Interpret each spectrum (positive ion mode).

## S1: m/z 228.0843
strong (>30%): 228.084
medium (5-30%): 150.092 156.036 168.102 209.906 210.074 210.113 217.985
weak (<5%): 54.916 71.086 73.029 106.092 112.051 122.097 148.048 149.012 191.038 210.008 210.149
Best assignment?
Ion formula probably C8H15NNaO5+. This spectrum alone may not be enough to confirm it. Retention time: 5.4 min.

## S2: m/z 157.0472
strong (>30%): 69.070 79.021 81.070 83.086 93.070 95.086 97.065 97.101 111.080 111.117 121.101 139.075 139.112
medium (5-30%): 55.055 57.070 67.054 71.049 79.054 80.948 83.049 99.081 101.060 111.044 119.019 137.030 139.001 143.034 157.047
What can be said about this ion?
Ion formula probably C5H10NaO4+. Some main peaks are unassigned, so the spectrum may be mixed. Retention time: 5.4 min.

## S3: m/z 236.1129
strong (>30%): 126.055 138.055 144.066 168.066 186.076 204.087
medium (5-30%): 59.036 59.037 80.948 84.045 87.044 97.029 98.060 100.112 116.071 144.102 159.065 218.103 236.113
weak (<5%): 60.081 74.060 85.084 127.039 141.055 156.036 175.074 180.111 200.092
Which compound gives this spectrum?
[M+H]+ of C9H17NO6; a weak lead is Methyl 2-acetamido-2-deoxy-glucopyranoside, COC1OC(CO)C(O)C(O)C1NC(C)=O or something close to it. Retention time: 5.4 min.
Possible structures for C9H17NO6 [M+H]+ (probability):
  COC1C(O)C(CO)OC(O)C1NC(C)=O, p=0.13
  Methyl 2-acetamido-2-deoxy-glucopyranoside, COC1OC(CO)C(O)C(O)C1NC(C)=O, p=0.10
  not listed, p=0.77
Peaks:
  236.113 C9H18NO6+ (precursor)
  218.103 C9H16NO5+
  204.087 C8H14NO5+
  200.092 C9H14NO4+
  186.076 C8H12NO4+
  168.066 C8H10NO3+
  159.065 C7H11O4+
  144.102 C7H14NO2+
  144.066 C6H10NO3+
  141.055 C7H9O3+
  138.055 C7H8NO2+
  127.039 C6H7O3+
  126.055 C6H8NO2+
  116.071 C5H10NO2+
  100.112 C6H14N+
  98.060 C5H8NO+
  97.029 C5H5O2+
  87.044 C4H7O2+
  84.045 C4H6NO+
  74.060 C3H8NO+

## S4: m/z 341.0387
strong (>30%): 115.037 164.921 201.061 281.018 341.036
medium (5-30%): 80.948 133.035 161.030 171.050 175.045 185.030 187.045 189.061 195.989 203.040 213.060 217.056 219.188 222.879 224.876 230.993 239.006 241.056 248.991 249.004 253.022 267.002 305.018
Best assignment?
Neutral losses: 2 H2O to 305.018, C2H4O2 to 281.018. Retention time: 5.4 min.

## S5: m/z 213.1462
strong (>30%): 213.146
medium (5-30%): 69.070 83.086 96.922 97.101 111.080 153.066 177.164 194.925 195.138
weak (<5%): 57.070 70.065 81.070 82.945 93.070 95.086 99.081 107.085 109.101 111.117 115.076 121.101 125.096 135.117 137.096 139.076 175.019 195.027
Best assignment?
Small ions: 137.096 C9H13O+, 57.070 C4H9+. Retention time: 5.4 min.

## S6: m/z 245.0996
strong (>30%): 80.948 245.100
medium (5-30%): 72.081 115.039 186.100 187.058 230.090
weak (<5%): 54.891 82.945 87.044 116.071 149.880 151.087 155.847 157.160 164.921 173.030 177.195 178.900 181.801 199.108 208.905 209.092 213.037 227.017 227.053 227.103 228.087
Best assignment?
Small ions: 116.071 C5H10NO2+, 87.044 C4H7O2+, 72.081 C4H10N+. Retention time: 5.4 min.

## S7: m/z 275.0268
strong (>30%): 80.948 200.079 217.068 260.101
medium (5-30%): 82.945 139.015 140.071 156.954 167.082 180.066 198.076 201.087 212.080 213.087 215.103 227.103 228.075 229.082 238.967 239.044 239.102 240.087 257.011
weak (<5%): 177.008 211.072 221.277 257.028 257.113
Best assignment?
No annotation. Retention time: 5.4 min.

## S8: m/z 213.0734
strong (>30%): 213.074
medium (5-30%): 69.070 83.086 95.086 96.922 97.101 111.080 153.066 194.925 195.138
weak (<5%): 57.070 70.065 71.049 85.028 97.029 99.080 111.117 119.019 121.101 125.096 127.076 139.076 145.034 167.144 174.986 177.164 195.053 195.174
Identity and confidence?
Small ions: 153.066 C7H9N2O2+, 127.076 C7H11O2+, 111.080 C7H11O+, 99.080 C6H11O+, 85.028 C4H5O2+, 83.086 C6H11+, 71.049 C4H7O+, 70.065 C4H8N+, 69.070 C5H9+, 57.070 C4H9+. Retention time: 5.4 min.

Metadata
Listed for the study as a whole: Synechococcus, environmental samples
MS platform: Q Exactive HF
Preparation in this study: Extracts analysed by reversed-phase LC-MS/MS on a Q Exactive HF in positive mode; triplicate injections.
Method: positive mode LC-MS/MS, Q Exactive HF
Title: DOM Interlab-LCMS 2021 - Lab24
